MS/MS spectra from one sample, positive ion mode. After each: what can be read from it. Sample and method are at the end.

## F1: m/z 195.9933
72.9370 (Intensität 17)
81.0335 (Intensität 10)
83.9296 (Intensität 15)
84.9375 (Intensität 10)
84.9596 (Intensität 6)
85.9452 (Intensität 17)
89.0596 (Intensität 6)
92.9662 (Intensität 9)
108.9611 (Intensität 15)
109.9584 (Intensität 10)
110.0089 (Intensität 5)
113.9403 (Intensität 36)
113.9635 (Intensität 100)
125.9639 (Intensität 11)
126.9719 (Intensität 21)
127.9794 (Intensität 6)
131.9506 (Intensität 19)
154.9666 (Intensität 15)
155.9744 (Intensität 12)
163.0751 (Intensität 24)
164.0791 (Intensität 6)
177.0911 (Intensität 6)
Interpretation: Reads as inorganic or metal-containing ion. Elutes at 52 s.

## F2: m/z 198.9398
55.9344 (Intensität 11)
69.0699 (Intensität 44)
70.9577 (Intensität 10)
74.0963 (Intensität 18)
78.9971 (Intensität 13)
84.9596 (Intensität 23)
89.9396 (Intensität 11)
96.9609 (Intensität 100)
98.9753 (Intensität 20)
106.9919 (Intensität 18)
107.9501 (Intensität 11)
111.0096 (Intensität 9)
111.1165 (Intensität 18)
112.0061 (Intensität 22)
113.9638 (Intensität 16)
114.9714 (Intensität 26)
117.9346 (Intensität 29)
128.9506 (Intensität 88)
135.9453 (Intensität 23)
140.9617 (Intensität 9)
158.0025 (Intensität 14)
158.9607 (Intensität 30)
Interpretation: No annotation. Elutes at 54 s.

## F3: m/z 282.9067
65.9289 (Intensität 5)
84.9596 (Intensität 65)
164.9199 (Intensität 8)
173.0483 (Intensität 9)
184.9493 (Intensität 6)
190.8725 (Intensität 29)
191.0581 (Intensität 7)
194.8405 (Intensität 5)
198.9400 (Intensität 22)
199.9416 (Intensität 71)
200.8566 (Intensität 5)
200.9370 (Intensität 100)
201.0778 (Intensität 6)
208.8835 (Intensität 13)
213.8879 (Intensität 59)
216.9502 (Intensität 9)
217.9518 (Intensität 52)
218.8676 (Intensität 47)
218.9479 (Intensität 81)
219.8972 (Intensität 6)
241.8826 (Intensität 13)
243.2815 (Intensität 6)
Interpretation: Reads as inorganic or metal-containing ion. Elutes at 54 s.

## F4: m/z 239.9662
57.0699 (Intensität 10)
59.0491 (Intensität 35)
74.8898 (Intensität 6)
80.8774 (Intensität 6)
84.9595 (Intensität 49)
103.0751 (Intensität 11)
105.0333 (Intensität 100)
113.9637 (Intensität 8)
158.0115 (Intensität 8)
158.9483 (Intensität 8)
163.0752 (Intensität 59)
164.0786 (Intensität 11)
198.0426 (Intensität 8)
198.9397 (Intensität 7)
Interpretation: Reads as inorganic or metal-containing ion. A better scan would help confirm this. Elutes at 53 s.

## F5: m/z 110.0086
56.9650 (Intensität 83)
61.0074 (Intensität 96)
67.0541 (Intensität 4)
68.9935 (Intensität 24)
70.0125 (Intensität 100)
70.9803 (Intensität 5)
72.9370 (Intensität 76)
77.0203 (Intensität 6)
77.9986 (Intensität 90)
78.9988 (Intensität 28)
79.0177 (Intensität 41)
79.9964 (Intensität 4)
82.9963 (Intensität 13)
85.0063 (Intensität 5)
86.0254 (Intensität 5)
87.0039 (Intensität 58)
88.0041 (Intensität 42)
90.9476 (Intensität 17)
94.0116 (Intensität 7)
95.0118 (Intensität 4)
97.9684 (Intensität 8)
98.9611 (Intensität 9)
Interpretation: No confident match or formula. Elutes at 52 s.

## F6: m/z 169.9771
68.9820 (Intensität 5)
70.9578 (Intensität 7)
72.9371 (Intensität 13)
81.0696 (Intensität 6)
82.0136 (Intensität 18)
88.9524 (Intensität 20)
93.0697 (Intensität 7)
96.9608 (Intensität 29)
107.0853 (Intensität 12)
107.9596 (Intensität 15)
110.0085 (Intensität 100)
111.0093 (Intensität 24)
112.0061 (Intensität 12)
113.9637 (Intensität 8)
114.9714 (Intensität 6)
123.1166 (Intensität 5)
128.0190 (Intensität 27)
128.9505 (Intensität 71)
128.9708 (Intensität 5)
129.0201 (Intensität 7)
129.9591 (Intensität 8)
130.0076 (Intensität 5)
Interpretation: Likely iron adduct ion: FeC4H6N2O2+. A better scan would help confirm this. Elutes at 52 s.

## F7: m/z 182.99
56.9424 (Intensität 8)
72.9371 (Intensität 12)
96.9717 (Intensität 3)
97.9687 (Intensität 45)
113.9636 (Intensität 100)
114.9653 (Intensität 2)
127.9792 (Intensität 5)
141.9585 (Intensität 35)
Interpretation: Reads as inorganic or metal-containing ion. Elutes at 54 s.

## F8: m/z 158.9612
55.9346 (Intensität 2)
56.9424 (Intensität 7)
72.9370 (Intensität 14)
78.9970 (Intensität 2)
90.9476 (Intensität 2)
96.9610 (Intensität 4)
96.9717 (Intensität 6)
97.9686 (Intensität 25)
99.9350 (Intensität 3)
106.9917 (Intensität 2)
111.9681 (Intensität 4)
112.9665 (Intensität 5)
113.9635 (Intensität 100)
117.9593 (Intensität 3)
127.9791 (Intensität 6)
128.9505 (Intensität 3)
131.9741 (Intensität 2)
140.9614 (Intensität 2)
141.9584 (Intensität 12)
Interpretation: Reads as inorganic or metal-containing ion. Elutes at 55 s.

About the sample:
Organisms in the study include: Bacteria, Fungi
Instrument: Q Exactive Plus
Sample: material: surface swab extract (ethanol) of wetted wood coupon; method: reverse phase LC-MS/MS, Q Exactive Plus; extract: ethanol swab extract
Project: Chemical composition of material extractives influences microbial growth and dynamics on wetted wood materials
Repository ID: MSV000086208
